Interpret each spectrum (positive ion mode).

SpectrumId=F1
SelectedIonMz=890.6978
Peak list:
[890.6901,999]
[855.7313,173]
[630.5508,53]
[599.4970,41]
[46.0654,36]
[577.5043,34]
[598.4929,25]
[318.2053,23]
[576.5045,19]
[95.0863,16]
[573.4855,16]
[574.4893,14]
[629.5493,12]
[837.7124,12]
By mass alone: 46.0654 C2H8N+. Formula: undetermined. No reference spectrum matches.

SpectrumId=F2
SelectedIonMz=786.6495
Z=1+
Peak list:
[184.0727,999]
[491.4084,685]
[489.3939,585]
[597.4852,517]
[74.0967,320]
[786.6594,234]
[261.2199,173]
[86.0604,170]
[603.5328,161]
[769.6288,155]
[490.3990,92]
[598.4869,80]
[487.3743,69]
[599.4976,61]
By mass alone: 86.0604 C4H8NO+, 74.0967 C4H12N+. Formula: undetermined. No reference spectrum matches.

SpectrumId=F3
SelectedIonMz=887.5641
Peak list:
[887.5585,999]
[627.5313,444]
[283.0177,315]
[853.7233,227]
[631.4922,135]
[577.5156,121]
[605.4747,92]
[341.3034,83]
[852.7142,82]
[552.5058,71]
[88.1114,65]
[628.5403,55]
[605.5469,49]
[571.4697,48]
Probably PI 38:4, C47H83O13P, as [M+H]+.
Assigned peaks: 887.5585 C47H84O13P+ (precursor); 631.4922 C39H67O6+; 628.5403 C41H72O4+•; 627.5313 C41H71O4+; 605.5469 C39H73O4+; 605.4747 C37H65O6+; 577.5156 C37H69O4+; 571.4697 C37H63O4+; 341.3034 C21H41O3+

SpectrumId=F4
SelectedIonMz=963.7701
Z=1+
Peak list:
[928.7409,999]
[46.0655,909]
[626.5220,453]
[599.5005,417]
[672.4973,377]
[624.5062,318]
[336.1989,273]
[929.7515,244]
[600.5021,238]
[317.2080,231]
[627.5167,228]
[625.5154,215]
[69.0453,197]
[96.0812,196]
By mass alone: 46.0655 C2H8N+. Formula: undetermined. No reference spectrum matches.

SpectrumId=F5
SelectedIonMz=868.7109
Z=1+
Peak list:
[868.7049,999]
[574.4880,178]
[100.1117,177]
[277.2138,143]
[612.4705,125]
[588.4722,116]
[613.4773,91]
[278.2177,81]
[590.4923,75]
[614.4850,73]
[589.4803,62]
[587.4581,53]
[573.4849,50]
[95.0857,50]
By mass alone: 100.1117 C6H14N+, 95.0857 C7H11+. Formula: undetermined. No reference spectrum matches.

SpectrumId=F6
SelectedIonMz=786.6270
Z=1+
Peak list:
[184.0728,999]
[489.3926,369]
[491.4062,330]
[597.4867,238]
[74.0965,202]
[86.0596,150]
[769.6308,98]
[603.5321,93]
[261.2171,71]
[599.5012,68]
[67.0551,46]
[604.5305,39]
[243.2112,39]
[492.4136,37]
By mass alone: 86.0596 C4H8NO+, 74.0965 C4H12N+. Formula: undetermined. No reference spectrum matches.

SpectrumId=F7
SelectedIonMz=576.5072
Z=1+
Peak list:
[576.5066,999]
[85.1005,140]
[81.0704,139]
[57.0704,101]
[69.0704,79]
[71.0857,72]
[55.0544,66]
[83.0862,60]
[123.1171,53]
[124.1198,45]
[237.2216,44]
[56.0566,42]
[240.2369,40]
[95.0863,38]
By mass alone: 123.1171 C9H15+, 85.1005 C6H13+, 71.0857 C5H11+, 69.0704 C5H9+, 57.0704 C4H9+, 55.0544 C4H7+. Formula: undetermined. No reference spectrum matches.

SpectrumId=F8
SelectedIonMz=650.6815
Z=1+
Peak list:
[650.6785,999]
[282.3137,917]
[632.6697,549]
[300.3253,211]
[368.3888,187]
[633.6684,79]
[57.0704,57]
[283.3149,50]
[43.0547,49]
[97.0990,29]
Best ion formula, uncertain: C43H88NO2+.
Assigned peaks: 650.6785 C43H88NO2+ (precursor); 632.6697 C43H86NO+; 368.3888 C24H50NO+; 300.3253 C19H42NO+; 57.0704 C4H9+; 43.0547 C3H7+
Ranked candidates for C43H87NO2 [M+H]+: 13% CCCCCCCCCCCCCCCCCCCCCCCC(=O)NC(CC)C(O)CCCCCCCCCCCCCCC (in silico); 3% CCCCCCCCCCCCCCCCCCCCCCCC(=O)NC(C)C(O)CCCCCCCCCCCCCCCC (in silico); 84% none of these

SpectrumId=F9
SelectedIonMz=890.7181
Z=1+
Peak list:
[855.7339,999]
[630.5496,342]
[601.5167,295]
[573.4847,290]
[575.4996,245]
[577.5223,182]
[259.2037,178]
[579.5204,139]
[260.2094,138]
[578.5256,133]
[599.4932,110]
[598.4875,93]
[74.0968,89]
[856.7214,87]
By mass alone: 74.0968 C4H12N+. Formula: undetermined. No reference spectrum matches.

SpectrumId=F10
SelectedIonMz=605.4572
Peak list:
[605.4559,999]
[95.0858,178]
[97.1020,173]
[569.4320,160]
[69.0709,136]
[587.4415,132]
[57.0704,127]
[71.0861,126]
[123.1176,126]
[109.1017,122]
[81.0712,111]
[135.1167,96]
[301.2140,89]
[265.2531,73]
By mass alone: 135.1167 C10H15+, 95.0858 C7H11+, 57.0704 C4H9+. Formula: undetermined. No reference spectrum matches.

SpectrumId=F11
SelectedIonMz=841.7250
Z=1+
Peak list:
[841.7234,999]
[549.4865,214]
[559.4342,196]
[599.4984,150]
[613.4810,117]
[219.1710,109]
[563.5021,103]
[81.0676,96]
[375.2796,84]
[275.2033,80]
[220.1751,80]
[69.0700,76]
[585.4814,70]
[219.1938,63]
Best ion formula, uncertain: C54H97O6+.

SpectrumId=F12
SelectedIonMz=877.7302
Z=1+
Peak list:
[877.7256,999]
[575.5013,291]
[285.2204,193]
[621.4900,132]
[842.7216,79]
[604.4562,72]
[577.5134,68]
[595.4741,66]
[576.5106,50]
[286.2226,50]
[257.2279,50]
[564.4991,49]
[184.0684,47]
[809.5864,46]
Formula: undetermined. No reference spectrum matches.

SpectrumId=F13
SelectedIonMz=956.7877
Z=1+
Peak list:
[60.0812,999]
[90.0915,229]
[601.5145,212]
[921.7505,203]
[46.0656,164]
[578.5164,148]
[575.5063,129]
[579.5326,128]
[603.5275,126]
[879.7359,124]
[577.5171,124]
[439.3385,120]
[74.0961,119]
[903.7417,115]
Neutral losses: H2O + NH3 to 921.7505. By mass alone: 90.0915 C4H12NO+, 74.0961 C4H12N+, 60.0812 C3H10N+, 46.0656 C2H8N+. Formula: undetermined. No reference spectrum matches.

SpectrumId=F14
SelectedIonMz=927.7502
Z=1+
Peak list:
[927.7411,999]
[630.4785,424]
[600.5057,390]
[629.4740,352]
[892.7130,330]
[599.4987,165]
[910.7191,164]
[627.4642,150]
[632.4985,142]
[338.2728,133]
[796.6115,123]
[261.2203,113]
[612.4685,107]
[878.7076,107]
Neutral losses: H2O + NH3 to 892.7130. Formula: undetermined. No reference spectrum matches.

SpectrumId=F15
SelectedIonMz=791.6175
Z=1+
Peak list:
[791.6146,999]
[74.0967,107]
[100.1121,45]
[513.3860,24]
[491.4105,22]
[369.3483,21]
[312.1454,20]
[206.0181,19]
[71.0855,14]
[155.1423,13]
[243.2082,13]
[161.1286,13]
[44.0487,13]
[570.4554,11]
By mass alone: 161.1286 C7H17N2O2+, 100.1121 C6H14N+, 74.0967 C4H12N+, 71.0855 C5H11+. Formula: undetermined. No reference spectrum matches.

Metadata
Sample origin: Homo sapiens
Acquired on: 6545 Q-TOF LC/MS
Data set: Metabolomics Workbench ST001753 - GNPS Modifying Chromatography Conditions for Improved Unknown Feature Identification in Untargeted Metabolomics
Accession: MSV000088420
